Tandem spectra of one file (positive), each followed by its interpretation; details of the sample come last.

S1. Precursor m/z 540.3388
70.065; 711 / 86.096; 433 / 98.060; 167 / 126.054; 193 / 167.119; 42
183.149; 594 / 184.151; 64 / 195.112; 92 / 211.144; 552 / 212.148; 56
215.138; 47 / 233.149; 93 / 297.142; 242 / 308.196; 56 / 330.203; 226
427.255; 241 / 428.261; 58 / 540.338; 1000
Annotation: [M+H]+ of C26H45N5O7; a weak lead is CCC(C)C(N)C(=O)N1CCCC1C(=O)N1CCCC1C(=O)NC(CC(C)C)C(=O)NC(C(=O)O)C(C)O or something close to it. Class: Polypeptides. Retention 273 s.
Structure candidates for C26H45N5O7 [M+H]+, most likely first: CCC(C)C(N)C(=O)N1CCCC1C(=O)N1CCCC1C(=O)NC(CC(C)C)C(=O)NC(C(=O)O)C(C)O, p=0.28 | CCC(C)C(N)C(=O)N1CCCC1C(=O)N1CCCC1C(=O)NC(C(=O)NC(C(=O)O)C(C)O)C(C)CC (in silico), p=0.03 | CC(C)CC(N)C(=O)N1CCCC1C(=O)N1CCCC1C(=O)NC(CC(C)C)C(=O)NC(C(=O)O)C(C)O (in silico), p=0.03 | not listed, p=0.66
Assigned peaks: 540.338 C26H46N5O7+ precursor | 308.196 C16H26N3O3+ | 233.149 C10H21N2O4+ | 215.138 C10H19N2O3+ | 211.144 C11H19N2O2+ | 195.112 C10H15N2O2+ | 183.149 C10H19N2O+ | 167.119 C9H15N2O+ | 126.054 C6H8NO2+ | 98.060 C5H8NO+ | 86.096 C5H12N+ | 70.065 C4H8N+

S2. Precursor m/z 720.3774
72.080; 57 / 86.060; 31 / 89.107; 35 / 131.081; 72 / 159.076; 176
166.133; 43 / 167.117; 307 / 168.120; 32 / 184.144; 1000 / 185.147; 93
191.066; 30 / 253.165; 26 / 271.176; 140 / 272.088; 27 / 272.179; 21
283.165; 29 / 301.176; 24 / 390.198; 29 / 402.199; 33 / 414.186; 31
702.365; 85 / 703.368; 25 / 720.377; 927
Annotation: Tentative composition C30H54N7O13+. Retention 277 s.
Assigned peaks: 720.377 C30H54N7O13+ precursor | 702.365 C30H52N7O12+ | 271.176 C12H23N4O3+ | 184.144 C9H18N3O+ | 167.117 C9H15N2O+ | 166.133 C9H16N3+ | 159.076 C6H11N2O3+ | 131.081 C5H11N2O2+ | 72.080 C4H10N+

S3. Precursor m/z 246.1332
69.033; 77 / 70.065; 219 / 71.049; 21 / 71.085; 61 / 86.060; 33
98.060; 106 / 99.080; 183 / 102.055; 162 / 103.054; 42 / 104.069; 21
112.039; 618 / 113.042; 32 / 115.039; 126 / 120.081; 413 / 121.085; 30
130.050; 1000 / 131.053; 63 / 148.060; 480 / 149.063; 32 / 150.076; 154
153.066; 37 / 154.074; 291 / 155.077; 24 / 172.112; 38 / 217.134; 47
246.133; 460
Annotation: C11H20NO5+; most likely C11H19NO5 as [M+H]+. No structure assigned. Retention 276 s.
Assigned peaks: 246.133 C11H20NO5+ precursor | 150.076 C5H12NO4+ | 148.060 C5H10NO4+ | 130.050 C5H8NO3+ | 120.081 C8H10N+ | 115.039 C5H7O3+ | 112.039 C5H6NO2+ | 103.054 C8H7+ | 102.055 C4H8NO2+ | 99.080 C6H11O+ | 98.060 C5H8NO+ | 71.085 C5H11+ | 70.065 C4H8N+ | 69.033 C4H5O+

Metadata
Organism or sample type: Burkholderia cenocepacia
Instrument: impact II
Run details: medium: M9 minimal medium; method: positive mode, impact II; strain: J2315; extract: C18 SPE
Data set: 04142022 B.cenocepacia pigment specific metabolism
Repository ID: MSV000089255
